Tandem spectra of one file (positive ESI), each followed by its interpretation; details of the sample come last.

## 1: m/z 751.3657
(136.075 m/z, 135) C8H10NO+
(166.086 m/z, 226) C9H12NO2+
(169.133 m/z, 193) C9H17N2O+
(181.097 m/z, 59) C9H13N2O2+
(197.128 m/z, 262) C10H17N2O2+
(209.092 m/z, 138) C10H13N2O3+
(233.128 m/z, 311) C13H17N2O2+
(234.132 m/z, 43)
(261.124 m/z, 505) C14H17N2O3+
(262.127 m/z, 78)
(263.139 m/z, 787) C14H19N2O3+
(264.143 m/z, 127)
(293.113 m/z, 41)
(326.171 m/z, 555)
(327.175 m/z, 91)
(342.182 m/z, 103)
(343.194 m/z, 59)
(360.192 m/z, 268)
(361.195 m/z, 59)
(374.171 m/z, 110)
(392.182 m/z, 118)
(461.239 m/z, 204)
(462.242 m/z, 55)
(489.234 m/z, 999)
(490.237 m/z, 269)
(491.242 m/z, 47)
(588.302 m/z, 106)
(751.365 m/z, 985) C38H51N6O10+ (precursor)
Assignment: Likely CC(C)C(NC(=O)C1CCCN1C(=O)C(N)Cc1ccc(O)cc1)C(=O)NC(CCC(=O)O)C(=O)N1CCCC1C(=O)NC(Cc1ccccc1)C(=O)O or a close isomer (C38H50N6O10, [M+H]+). Likely class: Carboxylic acids and derivatives. RT = 254 s.
Ranked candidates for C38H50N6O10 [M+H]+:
- CC(C)C(NC(=O)C1CCCN1C(=O)C(N)Cc1ccc(O)cc1)C(=O)NC(CCC(=O)O)C(=O)N1CCCC1C(=O)NC(Cc1ccccc1)C(=O)O 0.78
- other 0.22

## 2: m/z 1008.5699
(226.118 m/z, 92) C10H16N3O3+
(230.114 m/z, 112)
(325.186 m/z, 68)
(329.181 m/z, 42)
(339.203 m/z, 110)
(438.271 m/z, 104)
(468.245 m/z, 152)
(567.312 m/z, 308)
(568.316 m/z, 90)
(581.328 m/z, 146)
(582.333 m/z, 40)
(652.402 m/z, 88)
(680.396 m/z, 601)
(681.400 m/z, 217)
(682.404 m/z, 49)
(751.467 m/z, 83)
(779.465 m/z, 999)
(780.467 m/z, 360)
(781.470 m/z, 103)
(1008.570 m/z, 900) C46H78N11O14+ (precursor)
Assignment: Tentatively CCC(C)C(NC(=O)C(CCC(=O)O)NC(=O)C(CC(C)C)NC(=O)C(CCC(N)=O)NC(=O)C1CCCN1C(=O)C(N)C(C)C)C(=O)NC(C(=O)N1CCCC1C(=O)NC(CC(N)=O)C(=O)O)C(C)C or a related isomer (C46H77N11O14, [M+H]+). RT = 255 s.
Ranked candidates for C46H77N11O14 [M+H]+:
- CCC(C)C(NC(=O)C(CCC(=O)O)NC(=O)C(CC(C)C)NC(=O)C(CCC(N)=O)NC(=O)C1CCCN1C(=O)C(N)C(C)C)C(=O)NC(C(=O)N1CCCC1C(=O)NC(CC(N)=O)C(=O)O)C(C)C 0.64
- other 0.36

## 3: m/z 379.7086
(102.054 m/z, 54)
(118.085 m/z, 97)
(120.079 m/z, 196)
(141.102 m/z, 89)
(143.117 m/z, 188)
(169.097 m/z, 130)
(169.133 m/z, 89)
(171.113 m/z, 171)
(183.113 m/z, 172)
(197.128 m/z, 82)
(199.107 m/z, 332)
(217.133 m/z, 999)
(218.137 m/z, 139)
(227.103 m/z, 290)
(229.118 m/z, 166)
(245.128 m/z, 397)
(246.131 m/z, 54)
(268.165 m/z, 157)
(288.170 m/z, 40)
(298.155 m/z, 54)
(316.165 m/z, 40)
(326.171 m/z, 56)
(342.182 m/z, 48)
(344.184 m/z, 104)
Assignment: Small ions: 118.085 C5H12NO2+, 102.054 C4H8NO2+. RT = 260 s

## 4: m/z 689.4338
(110.070 m/z, 108) C5H8N3+
(178.134 m/z, 46) C10H16N3+
(183.148 m/z, 85) C10H19N2O+
(211.144 m/z, 105) C11H19N2O2+
(223.155 m/z, 372) C11H19N4O+
(224.158 m/z, 42)
(229.154 m/z, 999) C11H21N2O3+
(230.158 m/z, 123)
(251.150 m/z, 469)
(252.153 m/z, 70)
(439.291 m/z, 258)
(440.294 m/z, 65)
(461.287 m/z, 167)
(462.290 m/z, 44)
(689.433 m/z, 366) C34H57N8O7+ (precursor)
Assignment: Tentatively CC(C)CC(NC(=O)C1CCCN1C(=O)C(CC(C)C)NC(=O)C1CCCN1C(=O)C(CC(C)C)NC(=O)C(N)Cc1cnc[nH]1)C(=O)O or a related isomer (C34H56N8O7, [M+H]+). RT = 260 s.
Ranked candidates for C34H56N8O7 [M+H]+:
- CC(C)CC(NC(=O)C1CCCN1C(=O)C(CC(C)C)NC(=O)C1CCCN1C(=O)C(CC(C)C)NC(=O)C(N)Cc1cnc[nH]1)C(=O)O 0.31
- CC(C)CC(N)C(=O)NC(Cc1cnc[nH]1)C(=O)NC(CC(C)C)C(=O)N1CCCC1C(=O)NC(CC(C)C)C(=O)N1CCCC1C(=O)O 0.04
- other 0.65

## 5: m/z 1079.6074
(200.139 m/z, 41) C9H18N3O2+
(215.139 m/z, 43) C10H19N2O3+
(228.135 m/z, 59)
(308.197 m/z, 123)
(325.189 m/z, 40)
(409.244 m/z, 82)
(535.322 m/z, 34)
(537.302 m/z, 65)
(620.342 m/z, 60)
(636.370 m/z, 59)
(638.351 m/z, 234)
(639.353 m/z, 77)
(764.432 m/z, 87)
(765.430 m/z, 39)
(834.471 m/z, 36)
(848.456 m/z, 33)
(852.481 m/z, 828)
(853.484 m/z, 380)
(854.488 m/z, 87)
(865.476 m/z, 289)
(866.478 m/z, 122)
(867.484 m/z, 34)
(1079.608 m/z, 999) C49H83N12O15+ (precursor)
Assignment: Tentatively CCC(C)C(NC(=O)C(N)CC(N)=O)C(=O)N1CCCC1C(=O)N1CCCC1C(=O)NC(CC(C)C)C(=O)NC(C(=O)NC(CCC(N)=O)C(=O)NC(C(=O)N1CCCC1C(=O)NC(C(=O)O)C(C)C)C(C)O)C(C)O or a related isomer (C49H82N12O15, [M+H]+). Likely class: Polypeptides. RT = 249 s.
Ranked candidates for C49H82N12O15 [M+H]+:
- CCC(C)C(NC(=O)C(N)CC(N)=O)C(=O)N1CCCC1C(=O)N1CCCC1C(=O)NC(CC(C)C)C(=O)NC(C(=O)NC(CCC(N)=O)C(=O)NC(C(=O)N1CCCC1C(=O)NC(C(=O)O)C(C)C)C(C)O)C(C)O 0.34
- CC(C)CC(NC(=O)C1CCCN1C(=O)C1CCCN1C(=O)C(CC(C)C)NC(=O)C(N)CC(N)=O)C(=O)NC(C(=O)NC(CCC(N)=O)C(=O)NC(C(=O)N1CCCC1C(=O)NC(C(=O)O)C(C)C)C(C)O)C(C)O (in silico) 0.03
- other 0.63

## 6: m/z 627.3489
(127.085 m/z, 43) C6H11N2O+
(155.081 m/z, 189) C7H11N2O2+
(217.133 m/z, 210) C13H17N2O+
(229.154 m/z, 798) C11H21N2O3+
(230.158 m/z, 97)
(245.128 m/z, 166) C14H17N2O2+
(252.134 m/z, 48) C12H18N3O3+
(270.145 m/z, 44)
(286.176 m/z, 367)
(287.180 m/z, 48)
(337.224 m/z, 54)
(383.229 m/z, 999)
(384.232 m/z, 200)
(399.205 m/z, 44)
(530.297 m/z, 94)
(627.350 m/z, 185) C32H47N6O7+ (precursor)
Assignment: Likely Isoleucine, L-prolyl-phenylalanyl-prolylglycyl-prolyl-, CCC(C)C(NC(=O)C1CCCN1C(=O)CNC(=O)C1CCCN1C(=O)C(Cc1ccccc1)NC(=O)C1CCCN1)C(=O)O or a close isomer (C32H46N6O7, [M+H]+). Likely class: Polypeptides. RT = 252 s.
Ranked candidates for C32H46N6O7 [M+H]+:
- Isoleucine, L-prolyl-phenylalanyl-prolylglycyl-prolyl-, CCC(C)C(NC(=O)C1CCCN1C(=O)CNC(=O)C1CCCN1C(=O)C(Cc1ccccc1)NC(=O)C1CCCN1)C(=O)O 0.71
- CC(C)CC(NC(=O)C1CCCN1C(=O)CNC(=O)C1CCCN1C(=O)C(Cc1ccccc1)NC(=O)C1CCCN1)C(=O)O (in silico) 0.03
- other 0.26

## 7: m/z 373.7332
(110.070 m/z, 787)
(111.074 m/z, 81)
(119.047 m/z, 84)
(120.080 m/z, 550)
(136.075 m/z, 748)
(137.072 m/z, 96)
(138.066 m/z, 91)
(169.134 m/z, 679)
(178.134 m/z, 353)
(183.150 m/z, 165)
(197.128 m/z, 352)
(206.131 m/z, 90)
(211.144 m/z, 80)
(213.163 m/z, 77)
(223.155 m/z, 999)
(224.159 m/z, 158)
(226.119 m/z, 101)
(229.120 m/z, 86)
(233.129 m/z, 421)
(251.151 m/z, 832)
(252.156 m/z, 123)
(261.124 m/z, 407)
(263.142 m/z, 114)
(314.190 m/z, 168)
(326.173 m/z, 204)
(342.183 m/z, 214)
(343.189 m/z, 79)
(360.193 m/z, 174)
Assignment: Small ions: 169.134 C9H17N2O+. RT = 251 s

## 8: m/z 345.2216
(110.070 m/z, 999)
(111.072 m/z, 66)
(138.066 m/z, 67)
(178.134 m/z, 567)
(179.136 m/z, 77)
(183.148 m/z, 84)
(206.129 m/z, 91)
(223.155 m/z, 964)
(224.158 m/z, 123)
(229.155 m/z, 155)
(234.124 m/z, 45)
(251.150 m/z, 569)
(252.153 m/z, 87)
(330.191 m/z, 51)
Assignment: Probably not a sample metabolite as such: magnesium adduct ion, MgC13H34N2O5Na+. RT = 257 s

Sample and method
Organism: Staphylococcus aureus
Mass spectrometer: impact
Sample metadata: time: 2.25 h; medium: CA-MHB; method: positive polarity, MS2; strain: D712
Study: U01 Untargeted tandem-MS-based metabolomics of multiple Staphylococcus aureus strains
